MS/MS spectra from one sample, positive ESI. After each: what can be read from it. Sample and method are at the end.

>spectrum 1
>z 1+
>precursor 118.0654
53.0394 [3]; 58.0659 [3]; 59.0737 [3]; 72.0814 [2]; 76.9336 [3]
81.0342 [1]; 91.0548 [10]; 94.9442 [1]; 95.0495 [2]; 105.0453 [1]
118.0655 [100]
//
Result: Composition C8H8N+; not identified further. Elutes at 10.1 min.

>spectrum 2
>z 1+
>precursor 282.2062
62.0608 [100] "C2H8NO+"; 72.0815 [13] "C4H10N+"; 79.0549 [7] "C6H7+"; 81.0705 [10] "C6H9+"; 93.0704 [6] "C7H9+"
95.0861 [6] "C7H11+"; 105.0704 [6] "C8H9+"; 118.0867 [11] "C5H12NO2+"; 119.0859 [11] "C9H11+"; 145.1016 [12] "C11H13+"
147.1170 [7] "C11H15+"; 161.1326 [13] "C12H17+"; 163.1121 [6] "C11H15O+"; 185.1330 [14] "C14H17+ (C2H11NO3 lost)"; 203.1434 [9] "C14H19O+ (C2H9NO2 lost)"
264.1960 [43] "C16H26NO2+ (H2O lost)"; 264.2321 [15]; 282.2063 [7] "precursor"
//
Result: A weak lead: NAE 14:3;O, C16H27NO3, [M+H]+. Confidence 0.50. Elutes at 10.1 min.

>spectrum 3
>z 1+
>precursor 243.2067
55.0545 [1]; 57.0701 [2]; 79.0549 [2]; 86.0971 [21] "C5H12N+"; 103.1234 [3] "C5H15N2+"
107.0860 [3] "C8H11+"; 124.1123 [23] "C8H14N+"; 141.1279 [2]; 152.1072 [44]; 169.1337 [5] "C9H17N2O+ (C4H10O lost)"
170.1177 [60] "C9H16NO2+ (C4H11N lost)"; 175.0866 [3]; 187.1444 [2]; 213.1397 [1]; 225.1389 [9]
226.1821 [1]; 226.2167 [8]; 243.2068 [100] "precursor"
//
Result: Best ion formula, uncertain: C13H27N2O2+. Another ion of the same compound would help confirm this. Confidence 0.79. Elutes at 10.2 min.

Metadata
Organism: Caenorhabditis elegans
Acquired on: Q Exactive HF
Study design: Comparative metabolomics of C. elegans mutants lacking lysosome-related organelles (glo-1) or carboxylesterases (cest genes) against wild type, to find which modular ascarosides and glucosides depend on them. Worm body (endo) and spent medium (exo) extracts were analysed.
Method: MS2 acquisition: top5
Genotype: glo-1 null mutant
Material: spent medium (exo-metabolome)
Data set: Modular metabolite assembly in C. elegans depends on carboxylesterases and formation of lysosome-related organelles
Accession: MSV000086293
